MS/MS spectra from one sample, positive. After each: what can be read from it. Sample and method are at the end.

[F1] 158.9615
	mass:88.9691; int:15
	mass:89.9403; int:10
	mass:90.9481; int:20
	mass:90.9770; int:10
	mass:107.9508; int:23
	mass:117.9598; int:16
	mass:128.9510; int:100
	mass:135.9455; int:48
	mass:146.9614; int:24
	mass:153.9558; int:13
Likely inorganic or metal-containing ion. Retention time: 4.8 min.

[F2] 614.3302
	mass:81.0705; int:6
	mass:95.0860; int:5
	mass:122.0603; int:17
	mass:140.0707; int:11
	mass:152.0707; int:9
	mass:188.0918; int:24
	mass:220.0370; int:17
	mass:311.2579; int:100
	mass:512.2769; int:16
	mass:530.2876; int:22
Ion C27H53NO12P+, likely [M+H]+ of C27H52NO12P; structure open. Likely class: Glycerophospholipids. Retention time: 4.9 min.
Ranked candidates for C27H52NO12P [M+H]+: CCCCCCC=CCCCCCCCC(=O)OCC(O)COP(=O)(O)OCCNCC1(O)OCC(O)C(O)C1O (in silico) 0.13; CCCCCCC=CCCCCCCCC(=O)OC(CO)COP(=O)(O)OCCNCC1(O)OCC(O)C(O)C1O (in silico) 0.06; none of these 0.81
Peak formulas, by exact mass: 220.0370 C7H11NO5P+; 188.0918 C8H14NO4+; 152.0707 C8H10NO2+; 140.0707 C7H10NO2+; 122.0603 C7H8NO+; 95.0860 C7H11+; 81.0705 C6H9+

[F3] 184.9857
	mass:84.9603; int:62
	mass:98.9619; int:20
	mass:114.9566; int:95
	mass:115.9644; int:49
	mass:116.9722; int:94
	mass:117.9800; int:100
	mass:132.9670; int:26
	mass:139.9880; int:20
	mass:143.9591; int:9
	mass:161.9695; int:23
Likely inorganic or metal-containing ion. Retention time: 5.0 min.

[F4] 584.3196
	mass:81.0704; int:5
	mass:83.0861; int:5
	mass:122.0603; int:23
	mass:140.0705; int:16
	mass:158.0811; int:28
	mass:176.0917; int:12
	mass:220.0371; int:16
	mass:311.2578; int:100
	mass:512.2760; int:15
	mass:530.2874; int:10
Ion C26H51NO11P+, likely [M+H]+ of C26H50NO11P; structure open. Retention time: 5.0 min.
Peak formulas, by exact mass: 220.0371 C7H11NO5P+; 176.0917 C7H14NO4+; 158.0811 C7H12NO3+; 140.0705 C7H10NO2+; 122.0603 C7H8NO+; 83.0861 C6H11+; 81.0704 C6H9+

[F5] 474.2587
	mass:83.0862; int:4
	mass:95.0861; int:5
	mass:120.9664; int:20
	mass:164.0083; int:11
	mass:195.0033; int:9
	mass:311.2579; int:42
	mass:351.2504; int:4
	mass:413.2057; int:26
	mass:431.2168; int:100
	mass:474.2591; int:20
The ion is C21H42NNaO7P+. A better scan would help confirm this. Retention time: 5.1 min.

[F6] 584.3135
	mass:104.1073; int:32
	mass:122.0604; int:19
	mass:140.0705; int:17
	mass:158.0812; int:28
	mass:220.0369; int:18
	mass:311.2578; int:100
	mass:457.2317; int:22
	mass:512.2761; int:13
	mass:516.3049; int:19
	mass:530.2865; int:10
Low-mass fragments fit 122.0604 C7H8NO+, 104.1073 C5H14NO+. Commonly read as 104.1073 (choline), though other structures fit. Retention time: 5.1 min.

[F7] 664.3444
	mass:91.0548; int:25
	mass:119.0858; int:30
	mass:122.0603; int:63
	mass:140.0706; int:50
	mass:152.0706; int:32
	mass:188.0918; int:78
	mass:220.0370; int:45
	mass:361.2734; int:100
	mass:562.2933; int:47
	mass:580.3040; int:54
Ion C31H55NO12P+, likely [M+H]+ of C31H54NO12P; structure open. Retention time: 5.1 min.
Ranked candidates for C31H54NO12P [M+H]+: CCCCCC=CCC=CCC=CCC=CCCCC(=O)OC(CO)COP(=O)(O)OCCNCC1(O)OCC(O)C(O)C1O (in silico) 0.14; CCCCCC=CCC=CCC=CCC=CCCCC(=O)OCC(O)COP(=O)(O)OCCNCC1(O)OCC(O)C(O)C1O (in silico) 0.08; none of these 0.78
Peak formulas, by exact mass: 580.3040 C30H47NO8P+ loss of CH8O4; 562.2933 C30H45NO7P+; 220.0370 C7H11NO5P+; 188.0918 C8H14NO4+; 152.0706 C8H10NO2+; 140.0706 C7H10NO2+; 122.0603 C7H8NO+; 119.0858 C9H11+; 91.0548 C7H7+

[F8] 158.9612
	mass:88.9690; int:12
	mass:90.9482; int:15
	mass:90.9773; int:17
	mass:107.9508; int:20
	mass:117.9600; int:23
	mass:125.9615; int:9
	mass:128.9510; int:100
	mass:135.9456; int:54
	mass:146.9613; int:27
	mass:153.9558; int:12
Likely inorganic or metal-containing ion. Retention time: 5.2 min.

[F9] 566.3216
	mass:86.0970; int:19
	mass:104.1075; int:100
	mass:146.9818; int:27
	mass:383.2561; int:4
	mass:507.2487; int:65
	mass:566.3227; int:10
Tentatively the lipid LPC 20:4 (C28H50NO7P, [M+Na]+). Retention time: 5.3 min.
Peak formulas, by exact mass: 566.3227 C28H50NNaO7P+ precursor; 507.2487 C25H41NaO7P+ loss of C3H9N; 146.9818 C2H5NaO4P+; 104.1075 C5H14NO+; 86.0970 C5H12N+

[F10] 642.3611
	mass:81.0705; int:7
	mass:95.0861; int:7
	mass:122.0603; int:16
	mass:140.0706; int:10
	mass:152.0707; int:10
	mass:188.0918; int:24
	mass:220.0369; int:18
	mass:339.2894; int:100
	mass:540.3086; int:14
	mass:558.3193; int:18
Low-mass fragments fit 122.0603 C7H8NO+, 95.0861 C7H11+, 81.0705 C6H9+. Candidate ion formulas, none certain: C34H53NNaO9+ (97% of fragment height). Retention time: 5.5 min.

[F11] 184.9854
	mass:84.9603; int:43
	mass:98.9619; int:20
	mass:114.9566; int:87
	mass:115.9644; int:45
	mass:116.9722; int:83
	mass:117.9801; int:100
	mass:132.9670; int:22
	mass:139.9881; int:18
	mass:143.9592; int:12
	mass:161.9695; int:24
Likely inorganic or metal-containing ion. Retention time: 5.6 min.

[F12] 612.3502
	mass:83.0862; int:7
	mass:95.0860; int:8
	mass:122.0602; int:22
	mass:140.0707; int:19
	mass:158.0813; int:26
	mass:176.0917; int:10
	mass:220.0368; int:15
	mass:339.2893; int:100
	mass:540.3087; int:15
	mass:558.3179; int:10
Low-mass fragments fit 122.0602 C7H8NO+, 95.0860 C7H11+, 83.0862 C6H11+. Candidate ion formulas, none certain: C33H51NNaO8+ (92% of fragment height). Retention time: 5.6 min.

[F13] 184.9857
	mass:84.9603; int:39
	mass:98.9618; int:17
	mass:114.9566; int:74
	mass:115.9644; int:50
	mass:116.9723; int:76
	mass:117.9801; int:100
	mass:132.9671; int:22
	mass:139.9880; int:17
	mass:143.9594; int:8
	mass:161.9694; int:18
Likely inorganic or metal-containing ion. Retention time: 6.1 min.

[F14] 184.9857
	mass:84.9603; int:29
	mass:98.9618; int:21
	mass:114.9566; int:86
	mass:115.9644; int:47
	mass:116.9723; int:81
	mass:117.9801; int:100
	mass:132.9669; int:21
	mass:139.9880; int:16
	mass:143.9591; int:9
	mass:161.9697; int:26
Likely inorganic or metal-containing ion. Retention time: 6.4 min.

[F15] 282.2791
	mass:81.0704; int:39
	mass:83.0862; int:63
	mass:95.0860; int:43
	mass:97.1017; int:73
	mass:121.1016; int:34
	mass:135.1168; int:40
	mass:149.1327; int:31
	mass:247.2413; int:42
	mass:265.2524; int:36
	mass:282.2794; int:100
Tentatively the lipid FA 18:1 amide (C18H35NO, [M+H]+). Retention time: 8.3 min.
Peak formulas, by exact mass: 282.2794 C18H36NO+ precursor; 149.1327 C11H17+; 135.1168 C10H15+; 121.1016 C9H13+; 97.1017 C7H13+; 95.0860 C7H11+; 83.0862 C6H11+; 81.0704 C6H9+

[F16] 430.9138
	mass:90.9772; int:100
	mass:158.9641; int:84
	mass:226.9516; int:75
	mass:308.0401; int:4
Likely salt cluster ion: C6H6O12Na7+. Retention time: 8.6 min.

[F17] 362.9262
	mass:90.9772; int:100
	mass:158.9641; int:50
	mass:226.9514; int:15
Likely salt cluster ion: C5H5O10Na6+. Retention time: 8.7 min.

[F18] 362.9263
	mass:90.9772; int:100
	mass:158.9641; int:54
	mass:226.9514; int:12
Likely salt cluster ion: C5H5O10Na6+. Retention time: 9.2 min.

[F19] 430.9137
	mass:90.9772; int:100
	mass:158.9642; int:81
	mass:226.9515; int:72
Likely salt cluster ion: C6H6O12Na7+. Retention time: 9.4 min.

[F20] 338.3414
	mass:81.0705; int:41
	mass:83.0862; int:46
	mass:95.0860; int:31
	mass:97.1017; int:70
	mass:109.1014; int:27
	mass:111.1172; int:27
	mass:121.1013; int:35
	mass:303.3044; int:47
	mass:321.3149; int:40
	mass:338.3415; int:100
Ion C22H44NO+, likely [M+H]+ of C22H43NO; structure open. Retention time: 9.7 min.
Peak formulas, by exact mass: 338.3415 C22H44NO+ precursor; 121.1013 C9H13+; 111.1172 C8H15+; 109.1014 C8H13+; 97.1017 C7H13+; 95.0860 C7H11+; 83.0862 C6H11+; 81.0705 C6H9+

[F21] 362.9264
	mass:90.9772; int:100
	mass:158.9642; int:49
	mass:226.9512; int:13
Likely salt cluster ion: C5H5O10Na6+. Retention time: 9.7 min.

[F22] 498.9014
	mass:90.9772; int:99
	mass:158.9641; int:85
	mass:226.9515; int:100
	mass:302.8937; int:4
Likely salt cluster ion: C7H3O10F6Na6+. Retention time: 10.0 min.

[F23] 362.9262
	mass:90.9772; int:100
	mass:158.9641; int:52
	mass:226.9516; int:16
Likely salt cluster ion: C5H5O10Na6+. Retention time: 10.3 min.

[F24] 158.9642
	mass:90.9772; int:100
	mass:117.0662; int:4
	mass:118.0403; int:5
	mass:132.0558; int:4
Likely inorganic or metal-containing ion. A better scan would help confirm this. Retention time: 10.4 min.

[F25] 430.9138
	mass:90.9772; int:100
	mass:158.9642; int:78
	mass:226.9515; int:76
Likely salt cluster ion: C6H6O12Na7+. Retention time: 10.4 min.

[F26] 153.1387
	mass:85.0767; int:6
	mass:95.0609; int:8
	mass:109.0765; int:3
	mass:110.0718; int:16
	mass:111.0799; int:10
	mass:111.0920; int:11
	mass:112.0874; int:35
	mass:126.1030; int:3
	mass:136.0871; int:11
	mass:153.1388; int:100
The ion is C9H17N2+. A better scan would help confirm this. Retention time: 10.5 min.

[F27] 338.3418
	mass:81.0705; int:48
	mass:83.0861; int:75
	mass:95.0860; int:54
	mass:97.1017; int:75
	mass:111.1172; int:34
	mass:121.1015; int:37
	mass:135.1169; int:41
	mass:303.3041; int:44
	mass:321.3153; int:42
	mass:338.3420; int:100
Ion C22H44NO+, likely [M+H]+ of C22H43NO; structure open. Likely class: Fatty Acyls. Retention time: 10.5 min.
Peak formulas, by exact mass: 338.3420 C22H44NO+ precursor; 321.3153 C22H41O+ loss of NH3; 135.1169 C10H15+; 121.1015 C9H13+; 111.1172 C8H15+; 97.1017 C7H13+; 95.0860 C7H11+; 83.0861 C6H11+; 81.0705 C6H9+

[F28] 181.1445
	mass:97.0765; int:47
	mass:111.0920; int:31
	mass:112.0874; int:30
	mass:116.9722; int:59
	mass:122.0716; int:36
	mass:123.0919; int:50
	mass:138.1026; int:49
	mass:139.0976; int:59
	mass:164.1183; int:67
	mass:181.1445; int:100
Tentative composition C9H17N4+. Retention time: 10.9 min.
Peak formulas, by exact mass: 181.1445 C9H17N4+ precursor; 164.1183 C9H14N3+ loss of NH3; 139.0976 C6H11N4+ loss of C3H6; 138.1026 C7H12N3+ loss of C2H5N; 123.0919 C7H11N2+ loss of C2H6N2; 122.0716 C6H8N3+ loss of C3H9N; 112.0874 C5H10N3+ loss of C4H7N; 111.0920 C6H11N2+ loss of C3H6N2; 97.0765 C5H9N2+ loss of C4H8N2

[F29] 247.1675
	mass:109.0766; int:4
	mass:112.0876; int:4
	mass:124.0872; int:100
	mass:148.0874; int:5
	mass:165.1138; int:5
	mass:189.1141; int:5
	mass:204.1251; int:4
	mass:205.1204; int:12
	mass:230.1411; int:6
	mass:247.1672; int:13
The ion at 124.0872 would be the monomer if this is a proton-bound dimer. Neutral losses: C3H6 to 205.1204. Low-mass fragments fit 124.0872 C6H10N3+. Candidate ion formulas, none certain: C12H19N6+ (96% of fragment height). Retention time: 11.0 min.

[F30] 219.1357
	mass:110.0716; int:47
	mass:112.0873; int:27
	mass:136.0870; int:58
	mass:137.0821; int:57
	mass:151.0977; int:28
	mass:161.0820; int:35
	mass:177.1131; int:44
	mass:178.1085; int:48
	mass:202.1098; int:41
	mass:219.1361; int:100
Tentative composition C10H15N6+. Retention time: 11.1 min.
Peak formulas, by exact mass: 219.1361 C10H15N6+ precursor; 202.1098 C10H12N5+ loss of NH3; 178.1085 C8H12N5+ loss of C2H3N; 161.0820 C8H9N4+ loss of C2H6N2; 151.0977 C7H11N4+ loss of C3H4N2; 137.0821 C6H9N4+ loss of C4H6N2; 136.0870 C7H10N3+ loss of C3H5N3; 112.0873 C5H10N3+; 110.0716 C5H8N3+

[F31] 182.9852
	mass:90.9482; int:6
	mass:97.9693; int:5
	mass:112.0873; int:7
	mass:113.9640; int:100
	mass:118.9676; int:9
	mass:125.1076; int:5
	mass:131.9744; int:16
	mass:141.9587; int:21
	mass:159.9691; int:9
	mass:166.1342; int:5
Likely iron adduct ion: FeC5H7N2O2+. A better scan would help confirm this. Retention time: 11.2 min.

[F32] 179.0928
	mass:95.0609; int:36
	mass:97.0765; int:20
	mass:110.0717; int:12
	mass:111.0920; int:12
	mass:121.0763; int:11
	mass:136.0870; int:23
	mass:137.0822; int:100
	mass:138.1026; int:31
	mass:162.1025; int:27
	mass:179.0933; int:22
Ion C8H11N4O+, likely [M+H]+ of C8H10N4O; structure open. Retention time: 11.2 min.
Peak formulas, by exact mass: 179.0933 C8H11N4O+ precursor; 137.0822 C6H9N4+ loss of C2H2O; 136.0870 C7H10N3+ loss of HNCO; 121.0763 C7H9N2+ loss of CH2N2O; 111.0920 C6H11N2+ loss of C2N2O; 110.0717 C5H8N3+ loss of C3H3NO; 97.0765 C5H9N2+ loss of C3H2N2O; 95.0609 C5H7N2+ loss of C3H4N2O

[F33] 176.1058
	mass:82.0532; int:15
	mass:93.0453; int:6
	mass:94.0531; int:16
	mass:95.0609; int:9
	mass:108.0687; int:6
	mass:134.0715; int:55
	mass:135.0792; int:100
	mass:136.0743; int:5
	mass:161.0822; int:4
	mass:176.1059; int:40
Low-mass fragments fit 134.0715 C7H8N3+. Retention time: 11.3 min.

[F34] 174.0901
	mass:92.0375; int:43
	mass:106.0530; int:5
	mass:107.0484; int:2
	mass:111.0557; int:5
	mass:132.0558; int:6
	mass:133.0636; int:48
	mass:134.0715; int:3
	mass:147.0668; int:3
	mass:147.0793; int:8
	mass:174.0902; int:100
Neutral losses: HCN to 147.0793. Low-mass fragments fit 147.0668 C7H7N4+, 134.0715 C7H8N3+, 132.0558 C7H6N3+. Retention time: 11.3 min.

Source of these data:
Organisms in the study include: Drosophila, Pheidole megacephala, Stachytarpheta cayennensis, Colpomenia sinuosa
Mass spectrometer: Q Exactive
Preparation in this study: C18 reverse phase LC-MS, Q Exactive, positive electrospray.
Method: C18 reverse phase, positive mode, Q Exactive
Latitude and longitude as deposited: 21.63 N, 158.05 W
Material: insect
Extract: methanol-water (4:1)
Dataset: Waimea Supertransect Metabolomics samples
